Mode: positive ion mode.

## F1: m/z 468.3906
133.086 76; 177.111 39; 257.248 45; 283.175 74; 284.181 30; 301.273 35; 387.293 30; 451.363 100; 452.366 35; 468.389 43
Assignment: Best ion formula, uncertain: C24H54NO7+. RT 5.5 min.
Assigned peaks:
- 257.248 C16H33O2+
- 283.175 C12H27O7+
- 451.363 C24H51O7+ (NH3 lost)
- 468.389 C24H54NO7+ (precursor)

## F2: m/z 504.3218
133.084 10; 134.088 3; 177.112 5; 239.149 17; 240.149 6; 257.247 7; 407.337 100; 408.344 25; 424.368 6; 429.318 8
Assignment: [M+NH4]+ of C22H46O9S; a weak lead is C12-alkyl-5-ethoxy-sulfate, CCCCCCCCCCCCOCCOCCOCCOCCOCCOS(=O)(=O)O or something close to it. RT 5.5 min.
Possible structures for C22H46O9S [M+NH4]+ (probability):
- C12-alkyl-5-ethoxy-sulfate, CCCCCCCCCCCCOCCOCCOCCOCCOCCOS(=O)(=O)O, p=0.59
- none of these, p=0.41
Assigned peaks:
- 133.084 C6H13O3+
- 239.149 C10H23O6+
- 257.247 C16H33O2+
- 407.337 C22H47O6+ (H3NO3S lost)

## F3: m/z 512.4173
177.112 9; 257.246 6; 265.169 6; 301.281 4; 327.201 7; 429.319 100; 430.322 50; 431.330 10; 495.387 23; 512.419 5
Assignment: Best ion formula, uncertain: C26H58NO8+. This ion alone may not settle the call. Much of the strong signal is not assigned to this ion. RT 5.5 min.

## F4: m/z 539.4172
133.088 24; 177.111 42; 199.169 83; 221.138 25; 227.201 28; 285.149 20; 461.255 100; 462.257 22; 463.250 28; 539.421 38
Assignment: Best ion formula, uncertain: C28H59O9+. Much of the strong signal is not assigned to this ion. RT 5.6 min.

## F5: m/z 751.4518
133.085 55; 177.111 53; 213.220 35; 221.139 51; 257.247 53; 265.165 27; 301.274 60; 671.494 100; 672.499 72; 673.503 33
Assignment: Best ion formula, uncertain: C34H71O15S+. RT 5.7 min.
Possible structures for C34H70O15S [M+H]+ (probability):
- CCCCCCCCCCCCOCCOCCOCCOCCOCCOCCOCCOCCOCCOCCOCCOS(=O)(=O)O, p=0.30
- none of these, p=0.70
Assigned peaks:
- 133.085 C6H13O3+
- 213.220 C14H29O+
- 221.139 C10H21O5+
- 257.247 C16H33O2+
- 265.165 C12H25O6+
- 301.274 C18H37O3+
- 671.494 C34H71O12+ (SO3 lost)

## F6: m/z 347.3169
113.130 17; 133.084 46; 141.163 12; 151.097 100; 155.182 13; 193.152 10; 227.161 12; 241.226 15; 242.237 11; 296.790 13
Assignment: Ion C20H43O4+, likely [M+H]+ of C20H42O4; structure open. RT 6.2 min.
Possible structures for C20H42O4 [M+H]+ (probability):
- 2-[2-(2-tetradecoxyethoxy)ethoxy]ethanol, CCCCCCCCCCCCCCOCCOCCOCCO, p=0.43
- 2-[2-(2-tetradecan-7-yloxyethoxy)ethoxy]ethanol, CCCCCCCC(CCCCCC)OCCOCCOCCO, p=0.04
- 2-[2-(2-tetradecan-5-yloxyethoxy)ethoxy]ethanol, CCCCCCCCCC(CCCC)OCCOCCOCCO, p=0.03
- none of these, p=0.50
Assigned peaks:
- 141.163 C10H21+
- 151.097 C6H15O4+

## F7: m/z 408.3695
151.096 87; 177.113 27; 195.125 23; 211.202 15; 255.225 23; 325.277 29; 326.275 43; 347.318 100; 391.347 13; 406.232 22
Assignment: Best ion formula, uncertain: C22H50NO5+. RT 6.3 min.

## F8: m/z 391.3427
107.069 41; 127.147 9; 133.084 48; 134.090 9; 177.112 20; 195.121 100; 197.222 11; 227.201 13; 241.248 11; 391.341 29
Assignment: Ion C22H47O5+, likely [M+H]+ of C22H46O5; structure open. RT 6.5 min.
Possible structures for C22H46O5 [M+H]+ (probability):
- 2-[2-[2-(2-tetradecoxyethoxy)ethoxy]ethoxy]ethanol, CCCCCCCCCCCCCCOCCOCCOCCOCCO, p=0.38
- 2-[2-[2-(2-tetradecan-6-yloxyethoxy)ethoxy]ethoxy]ethanol, CCCCCCCCC(CCCCC)OCCOCCOCCOCCO, p=0.07
- 2-[2-[2-(2-tetradecan-7-yloxyethoxy)ethoxy]ethoxy]ethanol, CCCCCCCC(CCCCCC)OCCOCCOCCOCCO, p=0.06
- 2-[2-[2-(2-tetradecan-4-yloxyethoxy)ethoxy]ethoxy]ethanol, CCCCCCCCCCC(CCC)OCCOCCOCCOCCO, p=0.04
- none of these, p=0.45
Assigned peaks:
- 107.069 C4H11O3+
- 127.147 C9H19+
- 195.121 C8H19O5+
- 391.341 C22H47O5+ (precursor)

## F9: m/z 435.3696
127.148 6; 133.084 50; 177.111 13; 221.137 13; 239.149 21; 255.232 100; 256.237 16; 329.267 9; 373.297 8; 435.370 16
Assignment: Best ion formula, uncertain: C24H51O6+. This scan alone may not settle the call. RT 6.6 min.

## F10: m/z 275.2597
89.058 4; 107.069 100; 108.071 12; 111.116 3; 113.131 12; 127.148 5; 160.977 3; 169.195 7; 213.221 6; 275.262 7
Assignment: Likely 2-(2-dodecoxyethoxy)ethanol, CCCCCCCCCCCCOCCOCCO or a close isomer (C16H34O3, [M+H]+). Likely class: Organooxygen compounds. RT 6.7 min.
Possible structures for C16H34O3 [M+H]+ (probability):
- 2-(2-dodecoxyethoxy)ethanol, CCCCCCCCCCCCOCCOCCO, p=0.77
- none of these, p=0.23
Assigned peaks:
- 107.069 C4H11O3+
- 113.131 C8H17+
- 127.148 C9H19+
- 169.195 C12H25+
- 213.221 C14H29O+ (C2H6O2 lost)

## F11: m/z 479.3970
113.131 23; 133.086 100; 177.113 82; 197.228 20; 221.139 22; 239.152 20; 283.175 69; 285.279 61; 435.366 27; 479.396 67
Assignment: [M+H]+ of C26H54O7; a weak lead is 3,6,9,12,15,18-Hexaoxadotriacontan-1-ol, CCCCCCCCCCCCCCOCCOCCOCCOCCOCCOCCO or something close to it. Likely class: Organooxygen compounds. RT 6.7 min.
Possible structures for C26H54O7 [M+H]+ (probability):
- 3,6,9,12,15,18-Hexaoxadotriacontan-1-ol, CCCCCCCCCCCCCCOCCOCCOCCOCCOCCOCCO, p=0.28
- none of these, p=0.72
Assigned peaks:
- 113.131 C8H17+
- 283.175 C12H27O7+
- 285.279 C18H37O2+
- 435.366 C24H51O6+ (C2H4O lost)
- 479.396 C26H55O7+ (precursor)

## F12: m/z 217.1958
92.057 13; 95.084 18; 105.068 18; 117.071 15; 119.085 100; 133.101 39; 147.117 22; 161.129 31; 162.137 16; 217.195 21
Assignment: Best ion formula, uncertain: C16H25+. RT 6.9 min.
Assigned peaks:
- 95.084 C7H11+
- 105.068 C8H9+
- 119.085 C9H11+ (C7H14 lost)
- 133.101 C10H13+ (C6H12 lost)
- 147.117 C11H15+ (C5H10 lost)
- 217.195 C16H25+ (precursor)

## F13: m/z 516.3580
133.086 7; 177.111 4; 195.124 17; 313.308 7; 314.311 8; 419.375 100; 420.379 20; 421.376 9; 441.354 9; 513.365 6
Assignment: [M+NH4]+ of C24H50O8S; a weak lead is CCCCCCCCCCCCCCCCOCCOCCOCCOCCOS(=O)(=O)O or something close to it. RT 8.1 min.
Possible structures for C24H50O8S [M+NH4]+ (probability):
- CCCCCCCCCCCCCCCCOCCOCCOCCOCCOS(=O)(=O)O, p=0.36
- none of these, p=0.64
Assigned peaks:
- 133.086 C6H13O3+
- 313.308 C20H41O2+
- 419.375 C24H51O5+ (H3NO3S lost)

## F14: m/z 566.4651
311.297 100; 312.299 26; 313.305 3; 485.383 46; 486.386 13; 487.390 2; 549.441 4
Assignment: The ion is C30H64NO8+. RT 8.3 min.

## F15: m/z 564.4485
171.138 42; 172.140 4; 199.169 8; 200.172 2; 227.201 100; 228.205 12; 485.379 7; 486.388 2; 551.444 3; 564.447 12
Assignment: Likely CCCCCCCCCCCC(=O)OCCOCCOCCOCCOCCOC(=O)CCCCCCC or a close isomer (C30H58O8, [M+NH4]+). Likely class: Glycerolipids. RT 8.4 min.
Possible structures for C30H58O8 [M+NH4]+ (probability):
- CCCCCCCCCCCC(=O)OCCOCCOCCOCCOCCOC(=O)CCCCCCC, p=0.71
- CCCCCCCCCCCC(=O)OCCOCCOCCOCCOCCOC(=O)C(CC)CCCC, p=0.07
- none of these, p=0.22
Assigned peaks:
- 171.138 C10H19O2+
- 199.169 C12H23O2+
- 227.201 C14H27O2+
- 485.379 C28H53O6+ (C2H9NO2 lost)
- 564.447 C30H62NO8+ (precursor)

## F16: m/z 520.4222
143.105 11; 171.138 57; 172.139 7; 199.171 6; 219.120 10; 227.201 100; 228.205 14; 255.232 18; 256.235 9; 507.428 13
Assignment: Best ion formula, uncertain: C28H58NO7+. RT 8.5 min.
Assigned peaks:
- 143.105 C8H15O2+
- 171.138 C10H19O2+
- 219.120 C10H19O5+
- 227.201 C14H27O2+
- 255.232 C16H31O2+

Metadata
Source given for the study: Homo sapiens
Instrument: maXis
Data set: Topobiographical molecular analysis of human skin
